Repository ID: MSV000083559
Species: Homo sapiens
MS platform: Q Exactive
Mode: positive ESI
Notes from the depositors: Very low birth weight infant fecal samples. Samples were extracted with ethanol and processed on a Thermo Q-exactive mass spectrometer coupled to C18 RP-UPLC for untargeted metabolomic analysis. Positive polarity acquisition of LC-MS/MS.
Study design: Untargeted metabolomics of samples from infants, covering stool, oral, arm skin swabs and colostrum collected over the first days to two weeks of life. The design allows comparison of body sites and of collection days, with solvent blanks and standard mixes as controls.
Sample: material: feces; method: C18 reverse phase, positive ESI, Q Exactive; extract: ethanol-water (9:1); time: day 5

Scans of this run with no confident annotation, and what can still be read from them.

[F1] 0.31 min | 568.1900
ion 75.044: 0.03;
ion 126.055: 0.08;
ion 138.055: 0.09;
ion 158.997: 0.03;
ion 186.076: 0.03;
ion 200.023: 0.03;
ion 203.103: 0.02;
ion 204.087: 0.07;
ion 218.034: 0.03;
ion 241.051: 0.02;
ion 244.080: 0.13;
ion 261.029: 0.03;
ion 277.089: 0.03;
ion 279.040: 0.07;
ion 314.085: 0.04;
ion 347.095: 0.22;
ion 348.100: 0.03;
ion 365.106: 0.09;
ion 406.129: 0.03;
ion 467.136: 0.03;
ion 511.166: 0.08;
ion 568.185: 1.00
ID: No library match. Formula: undetermined. Fragments with one fitting formula: 75.044 C3H7O2+.

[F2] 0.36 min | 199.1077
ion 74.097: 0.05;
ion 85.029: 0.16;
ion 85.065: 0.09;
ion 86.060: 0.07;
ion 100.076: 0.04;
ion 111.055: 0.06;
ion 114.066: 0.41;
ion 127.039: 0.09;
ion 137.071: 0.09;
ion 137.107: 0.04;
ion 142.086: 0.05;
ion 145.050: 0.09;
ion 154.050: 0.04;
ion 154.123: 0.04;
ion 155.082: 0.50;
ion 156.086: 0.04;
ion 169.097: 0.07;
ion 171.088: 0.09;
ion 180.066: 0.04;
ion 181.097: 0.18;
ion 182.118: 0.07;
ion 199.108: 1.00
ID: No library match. Formula: undetermined. Losses from the precursor: H2O to 181.097, CH2O to 169.097. Fragments with one fitting formula: 137.107 C8H13N2+, 111.055 C5H7N2O+, 86.060 C4H8NO+, 85.029 C4H5O2+, 74.097 C4H12N+.

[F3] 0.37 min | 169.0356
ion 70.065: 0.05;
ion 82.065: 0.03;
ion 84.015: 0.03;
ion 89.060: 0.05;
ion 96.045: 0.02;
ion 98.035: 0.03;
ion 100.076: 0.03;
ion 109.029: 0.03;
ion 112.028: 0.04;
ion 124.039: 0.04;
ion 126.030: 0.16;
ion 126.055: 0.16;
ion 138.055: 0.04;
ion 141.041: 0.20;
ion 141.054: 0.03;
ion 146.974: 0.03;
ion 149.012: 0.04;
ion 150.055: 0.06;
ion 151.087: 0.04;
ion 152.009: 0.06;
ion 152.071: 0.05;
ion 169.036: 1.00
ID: Tentatively Uric acid, O=c1[nH]c(=O)c2[nH]c(O)nc2[nH]1 (C5H4N4O3, [M+H]+).

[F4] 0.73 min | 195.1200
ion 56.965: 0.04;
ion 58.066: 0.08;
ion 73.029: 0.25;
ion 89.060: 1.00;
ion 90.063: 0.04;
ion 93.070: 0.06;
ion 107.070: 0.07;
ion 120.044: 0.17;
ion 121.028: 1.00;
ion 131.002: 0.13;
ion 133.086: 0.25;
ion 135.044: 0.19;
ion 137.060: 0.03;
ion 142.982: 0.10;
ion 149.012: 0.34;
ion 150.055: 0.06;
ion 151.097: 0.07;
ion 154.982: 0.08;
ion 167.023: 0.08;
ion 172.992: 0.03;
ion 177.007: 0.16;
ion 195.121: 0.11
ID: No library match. Formula: undetermined. Fragments with one fitting formula: 93.070 C7H9+.

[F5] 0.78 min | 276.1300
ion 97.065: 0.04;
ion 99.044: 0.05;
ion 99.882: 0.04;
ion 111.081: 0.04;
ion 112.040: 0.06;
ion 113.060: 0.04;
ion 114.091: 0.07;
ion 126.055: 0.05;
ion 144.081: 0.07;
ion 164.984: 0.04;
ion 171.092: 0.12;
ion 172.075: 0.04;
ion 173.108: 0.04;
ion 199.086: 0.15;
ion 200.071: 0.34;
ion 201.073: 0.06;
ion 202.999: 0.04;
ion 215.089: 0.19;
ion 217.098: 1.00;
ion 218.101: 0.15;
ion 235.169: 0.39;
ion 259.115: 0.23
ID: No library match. Formula: undetermined. Fragments with one fitting formula: 112.040 C5H6NO2+.

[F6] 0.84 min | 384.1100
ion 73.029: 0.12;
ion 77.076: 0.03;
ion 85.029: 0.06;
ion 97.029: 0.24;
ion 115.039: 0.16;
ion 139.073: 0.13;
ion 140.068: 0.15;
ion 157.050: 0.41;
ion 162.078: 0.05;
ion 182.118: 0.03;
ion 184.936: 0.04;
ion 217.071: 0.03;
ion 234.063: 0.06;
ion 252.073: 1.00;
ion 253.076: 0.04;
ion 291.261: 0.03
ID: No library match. Formula: undetermined. Fragments with one fitting formula: 115.039 C5H7O3+, 85.029 C4H5O2+, 73.029 C3H5O2+.

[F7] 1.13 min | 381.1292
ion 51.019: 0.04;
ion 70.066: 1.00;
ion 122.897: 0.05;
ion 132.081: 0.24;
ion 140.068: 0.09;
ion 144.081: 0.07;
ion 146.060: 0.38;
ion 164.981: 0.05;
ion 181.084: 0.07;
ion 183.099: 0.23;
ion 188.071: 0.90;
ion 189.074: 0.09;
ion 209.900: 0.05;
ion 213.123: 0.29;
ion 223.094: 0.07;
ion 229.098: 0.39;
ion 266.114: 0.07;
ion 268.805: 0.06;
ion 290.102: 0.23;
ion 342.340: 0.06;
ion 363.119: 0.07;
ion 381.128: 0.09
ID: Likely formula C17H20N2O8 ([M+H]+, ion C17H21N2O8+). This scan alone may not settle the call.
Annotated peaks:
m/z 70.066 C4H8N+
m/z 132.081 C9H10N+
m/z 144.081 C10H10N+
m/z 146.060 C9H8NO+
m/z 188.071 C11H10NO2+
m/z 213.123 C10H17N2O3+
m/z 223.094 C7H15N2O6+
m/z 229.098 C13H13N2O2+
m/z 290.102 C15H16NO5+ (loss of C2H5NO3)
m/z 363.119 C17H19N2O7+ (loss of H2O)
m/z 381.128 precursor

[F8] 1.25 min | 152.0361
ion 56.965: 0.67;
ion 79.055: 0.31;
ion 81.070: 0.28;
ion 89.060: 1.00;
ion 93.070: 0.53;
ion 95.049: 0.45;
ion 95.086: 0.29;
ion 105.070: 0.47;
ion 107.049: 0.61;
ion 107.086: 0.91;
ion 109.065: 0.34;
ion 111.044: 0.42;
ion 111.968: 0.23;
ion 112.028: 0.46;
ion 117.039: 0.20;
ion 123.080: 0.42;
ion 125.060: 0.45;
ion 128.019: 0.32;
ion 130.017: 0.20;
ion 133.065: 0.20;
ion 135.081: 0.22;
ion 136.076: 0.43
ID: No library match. Formula: undetermined. Fragments with one fitting formula: 89.060 C4H9O2+. Commonly read as 89.060 (polyethylene glycol unit), though other structures fit.

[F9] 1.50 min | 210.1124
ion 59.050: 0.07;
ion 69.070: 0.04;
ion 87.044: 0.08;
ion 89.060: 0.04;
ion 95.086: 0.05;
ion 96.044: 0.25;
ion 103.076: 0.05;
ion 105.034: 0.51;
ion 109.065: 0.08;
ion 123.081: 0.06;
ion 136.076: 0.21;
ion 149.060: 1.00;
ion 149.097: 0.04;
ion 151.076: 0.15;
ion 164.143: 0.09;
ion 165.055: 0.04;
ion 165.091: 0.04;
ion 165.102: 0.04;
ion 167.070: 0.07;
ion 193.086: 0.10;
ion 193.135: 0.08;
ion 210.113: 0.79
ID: [M+H]+ of C11H15NO3, probably Tyrosine ethyl ester, CCOC(=O)C(N)Cc1ccc(O)cc1. This scan alone may not settle the call.
Structure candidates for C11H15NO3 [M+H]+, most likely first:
74% Tyrosine ethyl ester, CCOC(=O)C(N)Cc1ccc(O)cc1
26% not listed
Annotated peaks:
m/z 59.050 C3H7O+
m/z 69.070 C5H9+
m/z 87.044 C4H7O2+
m/z 95.086 C7H11+
m/z 96.044 C5H6NO+
m/z 103.076 C5H11O2+
m/z 105.034 C7H5O+
m/z 109.065 C7H9O+ (piece *Cc1ccc(O)cc1)
m/z 123.081 C8H11O+ (loss of C3H5NO2)
m/z 136.076 C8H10NO+ tyrosine immonium
m/z 149.060 C9H9O2+ (loss of C2H7NO)
m/z 149.097 C10H13O+ (loss of CH3NO2)
m/z 151.076 C9H11O2+ (loss of C2H5NO)
m/z 167.070 C9H11O3+ (loss of C2H5N)
m/z 193.086 C11H13O3+ (loss of NH3)
m/z 210.113 precursor

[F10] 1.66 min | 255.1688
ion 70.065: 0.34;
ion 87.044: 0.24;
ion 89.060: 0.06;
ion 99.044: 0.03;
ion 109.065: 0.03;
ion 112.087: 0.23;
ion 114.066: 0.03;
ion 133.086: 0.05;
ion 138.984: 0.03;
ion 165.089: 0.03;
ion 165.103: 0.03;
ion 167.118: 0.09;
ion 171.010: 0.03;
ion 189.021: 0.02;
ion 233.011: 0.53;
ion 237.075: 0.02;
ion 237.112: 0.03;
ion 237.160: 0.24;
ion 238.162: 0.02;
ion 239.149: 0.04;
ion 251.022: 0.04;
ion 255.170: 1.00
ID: Best ion formula, uncertain: C13H23N2O3+. This scan alone may not settle the call.
Annotated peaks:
m/z 70.065 C4H8N+
m/z 87.044 C4H7O2+
m/z 99.044 C5H7O2+
m/z 109.065 C7H9O+
m/z 165.103 C9H13N2O+ (loss of C4H10O2)
m/z 167.118 C9H15N2O+ (loss of C4H8O2)
m/z 237.160 C13H21N2O2+ (loss of H2O)
m/z 255.170 precursor

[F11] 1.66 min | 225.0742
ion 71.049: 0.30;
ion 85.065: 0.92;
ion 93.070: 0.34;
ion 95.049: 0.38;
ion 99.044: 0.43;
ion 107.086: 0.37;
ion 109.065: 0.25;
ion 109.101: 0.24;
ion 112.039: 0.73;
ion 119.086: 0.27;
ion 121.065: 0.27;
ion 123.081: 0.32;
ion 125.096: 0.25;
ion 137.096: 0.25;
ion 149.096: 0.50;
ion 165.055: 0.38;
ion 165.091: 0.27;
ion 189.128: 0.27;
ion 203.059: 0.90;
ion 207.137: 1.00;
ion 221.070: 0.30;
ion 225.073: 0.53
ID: Likely formula C9H14O5 ([M+Na]+, ion C9H14NaO5+).
Annotated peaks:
m/z 71.049 C4H7O+
m/z 85.065 C5H9O+
m/z 93.070 C7H9+
m/z 95.049 C6H7O+
m/z 99.044 C5H7O2+
m/z 107.086 C8H11+
m/z 109.065 C7H9O+
m/z 121.065 C8H9O+
m/z 123.081 C8H11O+
m/z 165.055 C9H9O3+ (loss of H5NaO2)
m/z 225.073 precursor

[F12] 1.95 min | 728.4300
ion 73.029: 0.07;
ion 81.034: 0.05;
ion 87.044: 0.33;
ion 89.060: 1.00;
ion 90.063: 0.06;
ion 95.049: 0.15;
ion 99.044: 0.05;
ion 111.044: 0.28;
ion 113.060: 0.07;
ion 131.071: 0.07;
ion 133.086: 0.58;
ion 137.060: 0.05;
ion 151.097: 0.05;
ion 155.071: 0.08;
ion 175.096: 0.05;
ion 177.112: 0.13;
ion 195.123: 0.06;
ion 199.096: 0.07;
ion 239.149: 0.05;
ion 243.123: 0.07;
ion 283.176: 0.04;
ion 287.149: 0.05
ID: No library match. Formula: undetermined. Fragments with one fitting formula: 89.060 C4H9O2+, 87.044 C4H7O2+, 73.029 C3H5O2+. Commonly read as 89.060 (polyethylene glycol unit), though other structures fit.

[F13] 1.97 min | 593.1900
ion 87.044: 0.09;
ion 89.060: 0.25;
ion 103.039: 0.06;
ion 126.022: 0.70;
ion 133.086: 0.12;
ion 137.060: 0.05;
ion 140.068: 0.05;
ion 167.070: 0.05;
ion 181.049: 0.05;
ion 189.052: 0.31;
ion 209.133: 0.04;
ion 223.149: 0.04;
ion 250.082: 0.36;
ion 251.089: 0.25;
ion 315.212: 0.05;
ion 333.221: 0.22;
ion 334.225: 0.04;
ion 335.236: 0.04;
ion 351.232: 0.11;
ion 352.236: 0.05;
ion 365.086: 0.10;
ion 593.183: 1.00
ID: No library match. Formula: undetermined. Fragments with one fitting formula: 103.039 C4H7O3+, 89.060 C4H9O2+, 87.044 C4H7O2+. Commonly read as 89.060 (polyethylene glycol unit), though other structures fit.

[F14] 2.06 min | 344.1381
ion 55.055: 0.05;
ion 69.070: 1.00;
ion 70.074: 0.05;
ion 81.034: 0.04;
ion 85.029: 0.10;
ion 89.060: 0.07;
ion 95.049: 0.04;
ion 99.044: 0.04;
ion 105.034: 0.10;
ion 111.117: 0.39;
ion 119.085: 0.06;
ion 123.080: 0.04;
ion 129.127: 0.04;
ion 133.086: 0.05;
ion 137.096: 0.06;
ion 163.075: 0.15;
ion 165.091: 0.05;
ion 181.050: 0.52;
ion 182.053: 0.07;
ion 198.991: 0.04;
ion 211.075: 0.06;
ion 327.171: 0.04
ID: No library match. Formula candidates: C12H26NO8S+ (89% of fragment height). Fragments with one fitting formula: 119.085 C9H11+, 111.117 C8H15+, 89.060 C4H9O2+, 85.029 C4H5O2+, 69.070 C5H9+.

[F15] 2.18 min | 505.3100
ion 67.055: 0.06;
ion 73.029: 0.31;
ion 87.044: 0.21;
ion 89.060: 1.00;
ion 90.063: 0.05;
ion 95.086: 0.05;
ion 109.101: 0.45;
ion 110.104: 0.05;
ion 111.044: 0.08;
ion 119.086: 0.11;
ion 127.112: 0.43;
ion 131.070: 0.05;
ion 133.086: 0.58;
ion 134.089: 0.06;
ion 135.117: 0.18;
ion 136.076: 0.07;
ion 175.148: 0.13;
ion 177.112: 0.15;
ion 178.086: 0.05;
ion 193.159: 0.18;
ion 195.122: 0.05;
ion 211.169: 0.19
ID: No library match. Formula: undetermined. Fragments with one fitting formula: 135.117 C10H15+, 119.086 C9H11+, 109.101 C8H13+, 89.060 C4H9O2+, 87.044 C4H7O2+, 73.029 C3H5O2+, 67.055 C5H7+. Commonly read as 89.060 (polyethylene glycol unit), though other structures fit.

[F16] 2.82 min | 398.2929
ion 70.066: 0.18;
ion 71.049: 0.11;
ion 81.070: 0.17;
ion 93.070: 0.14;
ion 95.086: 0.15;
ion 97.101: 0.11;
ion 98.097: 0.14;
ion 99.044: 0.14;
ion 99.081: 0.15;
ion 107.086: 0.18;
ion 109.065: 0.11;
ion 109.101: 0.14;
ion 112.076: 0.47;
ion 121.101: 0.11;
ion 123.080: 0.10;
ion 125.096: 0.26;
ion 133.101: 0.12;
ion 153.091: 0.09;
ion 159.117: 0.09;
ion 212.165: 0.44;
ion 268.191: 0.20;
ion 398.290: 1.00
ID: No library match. Formula candidates: C22H40NO5+ (100% of fragment height). Fragments with one fitting formula: 159.117 C12H15+, 133.101 C10H13+, 121.101 C9H13+, 109.101 C8H13+, 107.086 C8H11+, 98.097 C6H12N+, 97.101 C7H13+, 95.086 C7H11+, 93.070 C7H9+, 81.070 C6H9+, 70.066 C4H8N+. Commonly read as 70.066 (proline immonium), though other structures fit.

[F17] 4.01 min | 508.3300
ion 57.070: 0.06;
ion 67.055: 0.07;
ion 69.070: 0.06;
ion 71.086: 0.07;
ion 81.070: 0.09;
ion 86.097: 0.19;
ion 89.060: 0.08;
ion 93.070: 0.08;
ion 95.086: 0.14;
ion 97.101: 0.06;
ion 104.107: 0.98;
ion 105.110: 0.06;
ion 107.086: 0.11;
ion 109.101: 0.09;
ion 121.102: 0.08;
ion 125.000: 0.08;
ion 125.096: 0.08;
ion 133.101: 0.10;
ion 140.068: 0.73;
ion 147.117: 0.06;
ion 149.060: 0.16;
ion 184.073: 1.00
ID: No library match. Formula: undetermined. Fragments with one fitting formula: 147.117 C11H15+, 133.101 C10H13+, 121.102 C9H13+, 109.101 C8H13+, 107.086 C8H11+, 104.107 C5H14NO+, 97.101 C7H13+, 95.086 C7H11+, 93.070 C7H9+, 89.060 C4H9O2+, 86.097 C5H12N+, 81.070 C6H9+, 71.086 C5H11+, 69.070 C5H9+, 67.055 C5H7+, 57.070 C4H9+. Commonly read as 104.107 (choline), though other structures fit.

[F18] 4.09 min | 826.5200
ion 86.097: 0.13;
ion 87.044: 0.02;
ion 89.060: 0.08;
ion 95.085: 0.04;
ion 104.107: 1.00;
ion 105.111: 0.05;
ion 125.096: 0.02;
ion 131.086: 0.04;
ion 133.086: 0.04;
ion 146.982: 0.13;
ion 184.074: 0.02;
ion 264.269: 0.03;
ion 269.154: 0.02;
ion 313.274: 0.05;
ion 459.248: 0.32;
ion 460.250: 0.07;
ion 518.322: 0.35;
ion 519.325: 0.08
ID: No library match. Formula: undetermined. Fragments with one fitting formula: 104.107 C5H14NO+, 89.060 C4H9O2+, 86.097 C5H12N+. Commonly read as 104.107 (choline), though other structures fit.

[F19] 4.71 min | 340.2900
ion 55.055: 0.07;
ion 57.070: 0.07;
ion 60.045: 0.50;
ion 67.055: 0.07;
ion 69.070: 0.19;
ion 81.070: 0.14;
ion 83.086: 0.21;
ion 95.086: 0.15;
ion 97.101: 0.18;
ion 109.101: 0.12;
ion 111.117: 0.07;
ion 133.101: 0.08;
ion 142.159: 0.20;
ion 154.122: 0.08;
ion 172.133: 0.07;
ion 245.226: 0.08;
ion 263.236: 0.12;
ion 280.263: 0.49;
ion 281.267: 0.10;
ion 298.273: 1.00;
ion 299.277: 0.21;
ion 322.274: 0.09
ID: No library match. Formula: undetermined. Fragments with one fitting formula: 133.101 C10H13+, 111.117 C8H15+, 109.101 C8H13+, 97.101 C7H13+, 95.086 C7H11+, 83.086 C6H11+, 81.070 C6H9+, 69.070 C5H9+, 67.055 C5H7+, 60.045 C2H6NO+, 57.070 C4H9+, 55.055 C4H7+.

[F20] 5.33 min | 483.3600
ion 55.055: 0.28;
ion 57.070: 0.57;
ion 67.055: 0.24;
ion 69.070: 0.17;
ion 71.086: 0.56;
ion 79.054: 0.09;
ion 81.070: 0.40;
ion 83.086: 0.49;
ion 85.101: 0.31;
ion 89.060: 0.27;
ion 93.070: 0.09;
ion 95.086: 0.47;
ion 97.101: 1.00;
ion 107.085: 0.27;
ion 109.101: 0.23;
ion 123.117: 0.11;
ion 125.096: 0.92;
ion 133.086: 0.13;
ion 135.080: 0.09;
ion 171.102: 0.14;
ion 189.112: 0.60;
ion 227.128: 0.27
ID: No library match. Formula: undetermined. Fragments with one fitting formula: 123.117 C9H15+, 109.101 C8H13+, 107.085 C8H11+, 97.101 C7H13+, 95.086 C7H11+, 93.070 C7H9+, 89.060 C4H9O2+, 85.101 C6H13+, 83.086 C6H11+, 81.070 C6H9+, 79.054 C6H7+, 71.086 C5H11+, 69.070 C5H9+, 67.055 C5H7+, 57.070 C4H9+, 55.055 C4H7+. Commonly read as 89.060 (polyethylene glycol unit), though other structures fit.

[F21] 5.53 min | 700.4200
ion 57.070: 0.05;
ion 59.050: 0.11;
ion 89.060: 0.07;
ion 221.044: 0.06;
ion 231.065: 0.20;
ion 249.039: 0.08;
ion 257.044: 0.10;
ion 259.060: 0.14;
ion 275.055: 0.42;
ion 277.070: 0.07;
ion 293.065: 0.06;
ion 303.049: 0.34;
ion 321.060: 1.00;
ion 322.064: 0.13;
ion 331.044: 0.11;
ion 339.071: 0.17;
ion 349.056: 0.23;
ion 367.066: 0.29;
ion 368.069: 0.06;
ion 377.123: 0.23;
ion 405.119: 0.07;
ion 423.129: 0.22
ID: Likely formula C36H58O12 ([M+NH4]+, ion C36H62NO12+).
Annotated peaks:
m/z 57.070 C4H9+
m/z 59.050 C3H7O+
m/z 89.060 C4H9O2+
m/z 221.044 C11H9O5+
m/z 231.065 C13H11O4+
m/z 249.039 C12H9O6+
m/z 257.044 C14H9O5+
m/z 259.060 C14H11O5+
m/z 275.055 C14H11O6+
m/z 277.070 C14H13O6+
m/z 293.065 C14H13O7+
m/z 303.049 C15H11O7+
m/z 321.060 C15H13O8+
m/z 331.044 C16H11O8+
m/z 339.071 C15H15O9+
m/z 349.056 C16H13O9+
m/z 367.066 C16H15O10+
m/z 377.123 C19H21O8+

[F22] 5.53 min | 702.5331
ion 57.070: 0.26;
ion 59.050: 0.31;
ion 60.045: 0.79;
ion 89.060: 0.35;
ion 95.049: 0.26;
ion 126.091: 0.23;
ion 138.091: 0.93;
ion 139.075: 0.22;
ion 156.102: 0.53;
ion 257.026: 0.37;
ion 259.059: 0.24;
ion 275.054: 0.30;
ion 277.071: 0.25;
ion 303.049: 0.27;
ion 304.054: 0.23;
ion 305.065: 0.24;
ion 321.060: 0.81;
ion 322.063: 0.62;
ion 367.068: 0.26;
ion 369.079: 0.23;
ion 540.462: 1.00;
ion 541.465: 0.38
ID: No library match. Formula: undetermined. Fragments with one fitting formula: 89.060 C4H9O2+, 60.045 C2H6NO+, 59.050 C3H7O+, 57.070 C4H9+. Commonly read as 89.060 (polyethylene glycol unit), though other structures fit.
